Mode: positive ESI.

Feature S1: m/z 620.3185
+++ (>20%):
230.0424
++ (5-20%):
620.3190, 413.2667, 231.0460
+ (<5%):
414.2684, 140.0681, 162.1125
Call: Tentative composition C29H51NO11P+. This ion alone may not settle the call. Retention 4.9 min.
Peak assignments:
  230.0424 C5H13NO7P+
  620.3190 C29H51NO11P+ precursor

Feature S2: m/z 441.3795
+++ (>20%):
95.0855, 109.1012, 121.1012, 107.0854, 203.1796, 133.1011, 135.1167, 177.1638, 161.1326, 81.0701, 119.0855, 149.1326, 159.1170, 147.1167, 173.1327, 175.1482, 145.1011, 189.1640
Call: Tentative formulas, best first: C24H49N4O3+ (score 0.88, explains 100%). If right, neutral C24H48N4O3, [M+H]+. If C24H49N4O3+: main product ions: 203.1796 C15H23+, 189.1640 C14H21+, 177.1638 C13H21+, 175.1482 C13H19+, 173.1327 C13H17+, 161.1326 C12H17+, 159.1170 C12H15+, 149.1326 C11H17+, 147.1167 C11H15+, 145.1011 C11H13+, 135.1167 C10H15+, 119.0855 C9H11+, 109.1012 C8H13+, 107.0854 C8H11+, 95.0855 C7H11+, 81.0701 C6H9+. Retention 4.7 min.

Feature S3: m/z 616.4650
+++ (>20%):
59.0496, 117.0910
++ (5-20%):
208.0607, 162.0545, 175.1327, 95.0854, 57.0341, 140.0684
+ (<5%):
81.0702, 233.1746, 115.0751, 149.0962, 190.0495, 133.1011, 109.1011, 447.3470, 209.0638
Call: [M+NH4]+ of C30H62O11, probably PPG (10), CC(O)COC(C)COC(C)COC(C)COC(C)COC(C)COC(C)COC(C)COC(C)COC(C)CO. Retention 4.6 min.
Possible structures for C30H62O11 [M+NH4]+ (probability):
  0.86 PPG (10), CC(O)COC(C)COC(C)COC(C)COC(C)COC(C)COC(C)COC(C)COC(C)COC(C)CO
  0.04 CC(O)COC(C)COC(C)COC(C)COC(C)COCC(C)OCC(C)OCC(C)OCC(C)OCC(C)O
  0.10 other
Peak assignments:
  57.0341 C3H5O+
  59.0496 C3H7O+
  95.0854 C7H11+
  117.0910 C6H13O2+
  162.0545 C9H8NO2+
  175.1327 C9H19O3+
  208.0607 C10H10NO4+

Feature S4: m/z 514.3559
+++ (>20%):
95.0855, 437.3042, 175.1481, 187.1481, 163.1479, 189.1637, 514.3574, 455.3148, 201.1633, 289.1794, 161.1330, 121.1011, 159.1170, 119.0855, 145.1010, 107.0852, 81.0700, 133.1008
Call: Low-mass fragments fit 163.1479 C12H19+, 161.1330 C12H17+, 159.1170 C12H15+, 145.1010 C11H13+, 119.0855 C9H11+, 107.0852 C8H11+, 95.0855 C7H11+, 81.0700 C6H9+. Retention 4.7 min.

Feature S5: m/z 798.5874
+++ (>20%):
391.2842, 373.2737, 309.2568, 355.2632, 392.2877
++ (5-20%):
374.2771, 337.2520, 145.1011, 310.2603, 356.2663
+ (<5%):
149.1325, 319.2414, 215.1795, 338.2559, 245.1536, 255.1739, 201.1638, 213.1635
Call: Likely 12-Ketolithocholic acid, CC(CCC(=O)O)C1CCC2C3CCC4CC(O)CCC4(C)C3CC(=O)C12C or a close isomer (C24H38O4, [2M+NH4]+). This ion alone may not settle the call. Retention 4.7 min.
Peak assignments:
  145.1011 C11H13+
  149.1325 C11H17+
  309.2568 C23H33+
  319.2414 C24H31+
  337.2520 C24H33O+
  355.2632 C24H35O2+
  373.2737 C24H37O3+
  391.2842 C24H39O4+

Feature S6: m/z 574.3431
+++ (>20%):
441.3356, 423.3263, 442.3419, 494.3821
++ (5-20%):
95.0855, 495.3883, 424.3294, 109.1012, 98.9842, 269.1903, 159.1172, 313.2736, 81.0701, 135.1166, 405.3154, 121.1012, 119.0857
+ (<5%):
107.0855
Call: Low-mass fragments fit 159.1172 C12H15+, 135.1166 C10H15+, 119.0857 C9H11+, 109.1012 C8H13+, 95.0855 C7H11+, 81.0701 C6H9+. Retention 4.8 min.

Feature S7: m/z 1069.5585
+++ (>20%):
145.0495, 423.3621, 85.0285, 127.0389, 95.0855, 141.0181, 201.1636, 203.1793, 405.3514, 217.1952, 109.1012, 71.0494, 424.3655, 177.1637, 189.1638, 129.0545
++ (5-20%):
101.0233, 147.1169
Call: Likely Soyasaponin bg, CC1=C(O)C(=O)CC(OC2CC(C)(C)CC3C4=CCC5C6(C)CCC(OC7OC(C(=O)O)C(O)C(O)C7OC7OC(CO)C(O)C(O)C7OC7OC(C)C(O)C(O)C7O)C(C)(CO)C6CCC5(C)C4(C)CCC23C)O1 or a close isomer (C54H84O21, [M+H]+). Retention 4.6 min.
Possible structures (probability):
  0.21 Soyasaponin bg, CC1=C(O)C(=O)CC(OC2CC(C)(C)CC3C4=CCC5C6(C)CCC(OC7OC(C(=O)O)C(O)C(O)C7OC7OC(CO)C(O)C(O)C7OC7OC(C)C(O)C(O)C7O)C(C)(CO)C6CCC5(C)C4(C)CCC23C)O1 as [M+H]+
  0.03 Primulic acid, CC1OC(OC2C(OC3CCC4(C)C(CCC5(C)C4CC=C4C6CC(C)(C)CCC6(CO)C(O)CC45C)C3(C)C)OC(C(=O)O)C(OC3OC(COC4OC(CO)C(O)C(O)C4O)C(O)C(O)C3O)C2O)C(O)C(O)C1O as [M+H-2H2O]+
  0.76 other
Peak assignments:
  71.0494 C4H7O+
  85.0285 C4H5O2+
  95.0855 C7H11+
  101.0233 C4H5O3+
  109.1012 C8H13+
  127.0389 C6H7O3+
  129.0545 C6H9O3+
  141.0181 C6H5O4+
  145.0495 C6H9O4+
  147.1169 C11H15+
  177.1637 C13H21+
  189.1638 C14H21+
  201.1636 C15H21+
  203.1793 C15H23+
  217.1952 C16H25+
  405.3514 C30H45+
  423.3621 C30H47O+

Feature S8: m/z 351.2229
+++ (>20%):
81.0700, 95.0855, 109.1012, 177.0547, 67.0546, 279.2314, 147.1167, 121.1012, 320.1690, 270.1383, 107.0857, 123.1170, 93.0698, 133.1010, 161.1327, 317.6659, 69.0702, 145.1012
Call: Tentative formulas, best first: C14H31N4O6+ (score 0.09, explains 82%). Low-mass fragments fit 147.1167 C11H15+, 145.1012 C11H13+, 123.1170 C9H15+, 109.1012 C8H13+, 107.0857 C8H11+, 95.0855 C7H11+, 93.0698 C7H9+, 81.0700 C6H9+, 69.0702 C5H9+, 67.0546 C5H7+. Retention 4.6 min.

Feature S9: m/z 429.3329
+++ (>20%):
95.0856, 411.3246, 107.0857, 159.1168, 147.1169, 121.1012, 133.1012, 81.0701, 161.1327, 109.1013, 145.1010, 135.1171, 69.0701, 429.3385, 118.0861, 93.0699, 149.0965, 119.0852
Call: Low-mass fragments fit 161.1327 C12H17+, 159.1168 C12H15+, 149.0965 C10H13O+, 147.1169 C11H15+, 145.1010 C11H13+, 135.1171 C10H15+, 119.0852 C9H11+, 118.0861 C5H12NO2+, 109.1013 C8H13+, 107.0857 C8H11+, 95.0856 C7H11+, 93.0699 C7H9+, 81.0701 C6H9+, 69.0701 C5H9+. Retention 4.8 min.

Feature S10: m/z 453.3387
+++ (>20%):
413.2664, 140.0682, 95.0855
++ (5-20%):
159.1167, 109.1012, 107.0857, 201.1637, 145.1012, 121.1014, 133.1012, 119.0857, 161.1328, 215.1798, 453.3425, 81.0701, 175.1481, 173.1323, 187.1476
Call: The ion is C30H45O3+. Retention 4.8 min.
Peak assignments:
  81.0701 C6H9+
  95.0855 C7H11+
  107.0857 C8H11+
  109.1012 C8H13+
  119.0857 C9H11+
  145.1012 C11H13+
  159.1167 C12H15+
  161.1328 C12H17+
  173.1323 C13H17+
  175.1481 C13H19+
  187.1476 C14H19+
  201.1637 C15H21+
  215.1798 C16H23+

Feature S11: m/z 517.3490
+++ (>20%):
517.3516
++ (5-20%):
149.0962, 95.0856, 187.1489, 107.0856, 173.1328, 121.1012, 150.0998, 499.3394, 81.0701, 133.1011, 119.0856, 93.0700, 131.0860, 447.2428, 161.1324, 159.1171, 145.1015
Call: Tentative composition C31H49O6+. This scan alone may not settle the call. Retention 4.8 min.
Peak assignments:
  81.0701 C6H9+
  93.0700 C7H9+
  95.0856 C7H11+
  107.0856 C8H11+
  119.0856 C9H11+
  131.0860 C10H11+
  145.1015 C11H13+
  149.0962 C10H13O+
  159.1171 C12H15+
  161.1324 C12H17+
  173.1328 C13H17+
  187.1489 C14H19+
  499.3394 C31H47O5+
  517.3516 C31H49O6+ precursor

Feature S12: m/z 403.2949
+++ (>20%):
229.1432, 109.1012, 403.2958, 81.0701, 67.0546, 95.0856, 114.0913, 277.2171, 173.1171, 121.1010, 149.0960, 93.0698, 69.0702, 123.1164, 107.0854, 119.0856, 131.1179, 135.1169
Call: Tentative composition C24H39N2O3+. This ion alone may not settle the call. Retention 4.7 min.
Peak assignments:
  67.0546 C5H7+
  69.0702 C5H9+
  81.0701 C6H9+
  93.0698 C7H9+
  95.0856 C7H11+
  107.0854 C8H11+
  109.1012 C8H13+
  114.0913 C6H12NO+
  119.0856 C9H11+
  123.1164 C9H15+
  131.1179 C6H15N2O+
  135.1169 C10H15+
  149.0960 C10H13O+
  173.1171 C9H17O3+
  277.2171 C18H29O2+
  403.2958 C24H39N2O3+ precursor

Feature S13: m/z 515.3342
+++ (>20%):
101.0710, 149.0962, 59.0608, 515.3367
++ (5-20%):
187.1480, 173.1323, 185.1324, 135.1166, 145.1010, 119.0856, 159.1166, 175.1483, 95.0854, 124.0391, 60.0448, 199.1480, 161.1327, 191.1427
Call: The ion is C31H47O6+. This scan alone may not settle the call. Some main peaks are unassigned, so the spectrum may be mixed. Retention 4.8 min.

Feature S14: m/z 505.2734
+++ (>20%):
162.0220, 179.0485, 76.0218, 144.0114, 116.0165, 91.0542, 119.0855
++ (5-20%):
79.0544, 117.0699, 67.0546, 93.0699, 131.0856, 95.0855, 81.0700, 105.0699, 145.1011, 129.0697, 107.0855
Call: Tentative composition C27H41N2O5S+. Retention 4.8 min.
Peak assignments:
  67.0546 C5H7+
  76.0218 C2H6NS+
  79.0544 C6H7+
  81.0700 C6H9+
  91.0542 C7H7+
  93.0699 C7H9+
  95.0855 C7H11+
  105.0699 C8H9+
  107.0855 C8H11+
  116.0165 C4H6NOS+
  117.0699 C9H9+
  119.0855 C9H11+
  129.0697 C10H9+
  131.0856 C10H11+
  144.0114 C5H6NO2S+
  145.1011 C11H13+
  162.0220 C5H8NO3S+

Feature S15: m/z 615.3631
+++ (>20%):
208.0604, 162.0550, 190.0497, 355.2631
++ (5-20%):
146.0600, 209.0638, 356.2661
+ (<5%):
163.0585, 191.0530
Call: Tentative composition C34H51N2O8+. Retention 4.9 min.
Peak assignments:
  146.0600 C9H8NO+
  162.0550 C9H8NO2+
  190.0497 C10H8NO3+
  208.0604 C10H10NO4+
  355.2631 C24H35O2+

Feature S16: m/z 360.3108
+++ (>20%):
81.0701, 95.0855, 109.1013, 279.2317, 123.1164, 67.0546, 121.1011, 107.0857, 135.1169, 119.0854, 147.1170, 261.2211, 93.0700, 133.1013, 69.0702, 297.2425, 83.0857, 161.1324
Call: Ion C20H42NO4+, likely [M+NH4]+ of C20H38O4; structure open. Retention 4.7 min.
Peak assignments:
  67.0546 C5H7+
  69.0702 C5H9+
  81.0701 C6H9+
  83.0857 C6H11+
  93.0700 C7H9+
  95.0855 C7H11+
  107.0857 C8H11+
  109.1013 C8H13+
  119.0854 C9H11+
  123.1164 C9H15+
  135.1169 C10H15+
  147.1170 C11H15+
  161.1324 C12H17+
  261.2211 C18H29O+
  279.2317 C18H31O2+
  297.2425 C18H33O3+

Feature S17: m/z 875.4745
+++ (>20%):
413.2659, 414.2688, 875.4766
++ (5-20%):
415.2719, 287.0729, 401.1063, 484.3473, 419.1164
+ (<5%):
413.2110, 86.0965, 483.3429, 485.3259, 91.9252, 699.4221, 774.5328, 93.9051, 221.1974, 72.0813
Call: Tentative composition C45H72NaO15+. This scan alone may not settle the call. Retention 4.8 min.
Peak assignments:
  287.0729 C10H16NaO8+
  413.2110 C28H29O3+
  413.2659 C24H38NaO4+
  483.3429 C29H48NaO4+
  875.4766 C45H72NaO15+ precursor

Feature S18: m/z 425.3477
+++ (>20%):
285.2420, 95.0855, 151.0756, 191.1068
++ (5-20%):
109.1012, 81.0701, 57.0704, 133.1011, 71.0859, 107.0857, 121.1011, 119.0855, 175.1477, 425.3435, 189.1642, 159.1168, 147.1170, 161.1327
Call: Tentative formulas, best first: C23H45N4O3+ (score 0.42, explains 100%). Low-mass fragments fit 161.1327 C12H17+, 159.1168 C12H15+, 147.1170 C11H15+, 119.0855 C9H11+, 109.1012 C8H13+, 107.0857 C8H11+, 95.0855 C7H11+, 81.0701 C6H9+, 71.0859 C5H11+, 57.0704 C4H9+. Retention 4.8 min.

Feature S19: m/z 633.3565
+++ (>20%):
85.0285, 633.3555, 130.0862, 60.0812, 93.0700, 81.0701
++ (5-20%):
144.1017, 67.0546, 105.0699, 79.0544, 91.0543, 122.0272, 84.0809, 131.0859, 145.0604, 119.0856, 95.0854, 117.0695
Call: Low-mass fragments fit 145.0604 C5H9N2O3+, 131.0859 C10H11+, 119.0856 C9H11+, 117.0695 C9H9+, 105.0699 C8H9+, 95.0854 C7H11+, 93.0700 C7H9+, 91.0543 C7H7+, 85.0285 C4H5O2+, 84.0809 C5H10N+, 81.0701 C6H9+, 79.0544 C6H7+, 67.0546 C5H7+, 60.0812 C3H10N+. Often a marker: 91.0543 (benzyl or tropylium), 85.0285 (the acylcarnitine marker); isomers are possible. Retention 4.9 min.

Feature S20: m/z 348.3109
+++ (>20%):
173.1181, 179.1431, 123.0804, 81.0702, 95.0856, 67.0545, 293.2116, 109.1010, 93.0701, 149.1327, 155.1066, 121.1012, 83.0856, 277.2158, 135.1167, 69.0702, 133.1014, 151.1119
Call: Tentative formulas, best first: C19H42NO4+ (score 0.71, explains 87%). If right, neutral C19H38O4, [M+NH4]+. If C19H42NO4+: fragment formulas: 179.1431 C12H19O+, 173.1181 C9H17O3+, 155.1066 C9H15O2+, 151.1119 C10H15O+, 149.1327 C11H17+, 135.1167 C10H15+, 123.0804 C8H11O+, 109.1010 C8H13+, 95.0856 C7H11+, 93.0701 C7H9+, 83.0856 C6H11+, 81.0702 C6H9+, 69.0702 C5H9+, 67.0545 C5H7+. Retention 4.7 min.

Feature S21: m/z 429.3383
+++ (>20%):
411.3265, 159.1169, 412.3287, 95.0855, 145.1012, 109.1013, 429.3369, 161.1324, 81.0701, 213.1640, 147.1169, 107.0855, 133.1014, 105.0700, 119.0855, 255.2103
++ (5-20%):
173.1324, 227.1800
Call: Tentative composition C28H45O3+. This scan alone may not settle the call. Retention 4.6 min.
Peak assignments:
  81.0701 C6H9+
  95.0855 C7H11+
  105.0700 C8H9+
  107.0855 C8H11+
  109.1013 C8H13+
  119.0855 C9H11+
  145.1012 C11H13+
  147.1169 C11H15+
  159.1169 C12H15+
  161.1324 C12H17+
  173.1324 C13H17+
  213.1640 C16H21+
  227.1800 C17H23+
  255.2103 C19H27+
  411.3265 C28H43O2+
  429.3369 C28H45O3+ precursor

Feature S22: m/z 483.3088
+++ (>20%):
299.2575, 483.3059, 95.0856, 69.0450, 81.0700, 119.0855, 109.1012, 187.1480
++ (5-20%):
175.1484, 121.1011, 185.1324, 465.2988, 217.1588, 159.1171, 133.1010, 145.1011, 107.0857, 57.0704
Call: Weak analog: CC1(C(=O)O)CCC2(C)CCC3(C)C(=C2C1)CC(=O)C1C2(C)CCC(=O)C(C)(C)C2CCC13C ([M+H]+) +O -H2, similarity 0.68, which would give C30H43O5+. Tentative formulas, best first: C30H43O5+ (score 0.89, explains 94%). If C30H43O5+: assigned ions: 465.2988 C30H41O4+, 299.2575 C18H35O3+, 217.1588 C15H21O+, 187.1480 C14H19+, 185.1324 C14H17+, 175.1484 C13H19+, 159.1171 C12H15+, 145.1011 C11H13+, 119.0855 C9H11+, 109.1012 C8H13+, 107.0857 C8H11+, 95.0856 C7H11+, 81.0700 C6H9+, 57.0704 C4H9+. Precursor loses H2O to 465.2988. Retention 4.9 min.

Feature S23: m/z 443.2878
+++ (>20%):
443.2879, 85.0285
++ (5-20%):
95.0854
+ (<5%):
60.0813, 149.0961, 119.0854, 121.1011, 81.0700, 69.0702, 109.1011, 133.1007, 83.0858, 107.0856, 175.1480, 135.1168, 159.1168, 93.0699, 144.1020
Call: Ion C24H40N2NaO4+, likely [M+Na]+ of C24H40N2O4; structure open. This ion alone may not settle the call. Retention 4.6 min.
Peak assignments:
  60.0813 C3H10N+
  69.0702 C5H9+
  81.0700 C6H9+
  83.0858 C6H11+
  85.0285 C4H5O2+
  93.0699 C7H9+
  95.0854 C7H11+
  107.0856 C8H11+
  109.1011 C8H13+
  119.0854 C9H11+
  135.1168 C10H15+
  144.1020 C7H14NO2+
  149.0961 C10H13O+
  159.1168 C12H15+
  175.1480 C13H19+
  443.2879 C24H40N2NaO4+ precursor

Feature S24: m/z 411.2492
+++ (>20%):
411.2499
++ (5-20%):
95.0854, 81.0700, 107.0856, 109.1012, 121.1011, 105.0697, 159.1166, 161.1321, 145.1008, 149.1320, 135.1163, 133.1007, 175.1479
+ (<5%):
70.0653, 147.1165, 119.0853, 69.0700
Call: Tentative formulas, best first: C21H35N2O6+ (score 0.36, explains 100%). Low-mass fragments fit 161.1321 C12H17+, 159.1166 C12H15+, 149.1320 C11H17+, 147.1165 C11H15+, 145.1008 C11H13+, 135.1163 C10H15+, 119.0853 C9H11+, 109.1012 C8H13+, 107.0856 C8H11+, 105.0697 C8H9+, 95.0854 C7H11+, 81.0700 C6H9+, 70.0653 C4H8N+, 69.0700 C5H9+. Often a marker: 70.0653 (proline immonium); isomers are possible. Retention 4.8 min.

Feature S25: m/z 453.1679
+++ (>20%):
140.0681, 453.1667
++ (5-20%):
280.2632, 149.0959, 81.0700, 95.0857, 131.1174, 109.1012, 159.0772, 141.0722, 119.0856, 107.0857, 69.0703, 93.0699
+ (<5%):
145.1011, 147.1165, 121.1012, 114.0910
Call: Low-mass fragments fit 119.0856 C9H11+, 109.1012 C8H13+, 107.0857 C8H11+, 95.0857 C7H11+, 93.0699 C7H9+, 81.0700 C6H9+, 69.0703 C5H9+. Retention 4.9 min.

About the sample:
Organism: Mus musculus
Instrument: Q Exactive
Preparation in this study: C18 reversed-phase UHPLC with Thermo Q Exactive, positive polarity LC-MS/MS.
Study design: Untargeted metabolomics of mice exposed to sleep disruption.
Run details: method: C18 reversed-phase UHPLC, positive mode, Q Exactive; treatment: sleep disruption (group not specified); strain: C57BL/6N
Dataset: ONR MouseStudy
